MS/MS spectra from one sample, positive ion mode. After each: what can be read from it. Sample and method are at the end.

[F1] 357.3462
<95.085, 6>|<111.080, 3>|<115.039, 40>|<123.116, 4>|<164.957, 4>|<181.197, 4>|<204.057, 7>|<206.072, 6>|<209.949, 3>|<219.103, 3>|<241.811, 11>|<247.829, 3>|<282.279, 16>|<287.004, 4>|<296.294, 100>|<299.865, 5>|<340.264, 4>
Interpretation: Tentative composition C21H45N2O2+. A better scan would help confirm this. Retention 19.5 min.
Ranked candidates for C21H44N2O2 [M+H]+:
  3-(hexadecanoylamino)-N,N-dimethylpropan-1-amine oxide, CCCCCCCCCCCCCCCC(=O)NCCC[N+](C)(C)[O-] (0.27)
  none of these (0.73)
Annotated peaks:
  95.085 C7H11+
  123.116 C9H15+
  282.279 C18H36NO+ (loss of C3H9NO)
  296.294 C19H38NO+ (loss of C2H7NO)

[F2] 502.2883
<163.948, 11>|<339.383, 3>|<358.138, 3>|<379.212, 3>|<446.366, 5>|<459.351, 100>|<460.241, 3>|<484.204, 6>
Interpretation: Ion formula C23H46NNaO7P+; adduct and structure open. A better scan would help confirm this. Some main peaks are unassigned, so the spectrum may be mixed. Retention 19.0 min.

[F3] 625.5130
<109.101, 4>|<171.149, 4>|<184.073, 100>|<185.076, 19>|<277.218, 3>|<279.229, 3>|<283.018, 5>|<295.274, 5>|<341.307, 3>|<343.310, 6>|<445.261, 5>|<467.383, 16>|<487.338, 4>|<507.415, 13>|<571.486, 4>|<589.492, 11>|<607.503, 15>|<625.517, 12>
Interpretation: Losses from the precursor: H2O to 607.503, 2 H2O to 589.492. Formula: undetermined. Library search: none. Retention 19.4 min.

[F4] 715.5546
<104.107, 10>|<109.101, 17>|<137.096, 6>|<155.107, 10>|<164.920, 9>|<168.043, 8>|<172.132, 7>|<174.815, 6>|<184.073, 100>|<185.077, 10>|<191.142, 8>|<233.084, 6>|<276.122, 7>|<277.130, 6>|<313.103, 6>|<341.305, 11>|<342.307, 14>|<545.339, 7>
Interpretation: Small ions: 109.101 C8H13+, 104.107 C5H14NO+. Formula: undetermined. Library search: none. Retention 19.3 min.

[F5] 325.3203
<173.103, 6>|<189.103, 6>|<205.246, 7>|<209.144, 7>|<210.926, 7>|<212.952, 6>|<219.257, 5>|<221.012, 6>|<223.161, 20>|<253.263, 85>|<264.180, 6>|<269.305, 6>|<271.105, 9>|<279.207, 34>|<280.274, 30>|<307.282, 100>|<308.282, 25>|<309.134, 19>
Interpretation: Tentative composition C20H41N2O+. A better scan would help confirm this. Retention 19.4 min.

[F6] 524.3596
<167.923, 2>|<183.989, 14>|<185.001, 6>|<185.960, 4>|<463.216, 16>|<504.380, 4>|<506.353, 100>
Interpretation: Tentative composition C26H53NO7P+. The selected precursor is its M+2 isotope peak. Retention 19.1 min.

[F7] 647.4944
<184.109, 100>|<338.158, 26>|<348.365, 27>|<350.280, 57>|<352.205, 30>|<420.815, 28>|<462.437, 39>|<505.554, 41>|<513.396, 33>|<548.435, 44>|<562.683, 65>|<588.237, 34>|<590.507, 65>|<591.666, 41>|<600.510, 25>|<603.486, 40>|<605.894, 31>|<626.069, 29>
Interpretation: Tentative composition C36H68N2NaO6+. A better scan would help confirm this. Retention 19.4 min.

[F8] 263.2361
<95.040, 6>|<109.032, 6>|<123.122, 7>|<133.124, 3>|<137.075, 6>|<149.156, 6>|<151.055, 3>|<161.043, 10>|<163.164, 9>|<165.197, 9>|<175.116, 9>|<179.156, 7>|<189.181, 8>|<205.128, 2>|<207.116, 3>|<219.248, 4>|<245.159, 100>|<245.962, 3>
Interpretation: Ion formula C18H31O+; adduct and structure open. A better scan would help confirm this. Some main peaks are unassigned, so the spectrum may be mixed. Retention 19.2 min.

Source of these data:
Sample origin: Mus musculus
Acquired on: LTQ Orbitrap Velos
Extract: MPLEx chloroform/methanol, lipid phase
Strain: C57BL/6J
Material: brain cortex
Treatment: West Nile virus E218A mutant
Method: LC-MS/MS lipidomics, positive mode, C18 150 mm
Time: 4 days
Data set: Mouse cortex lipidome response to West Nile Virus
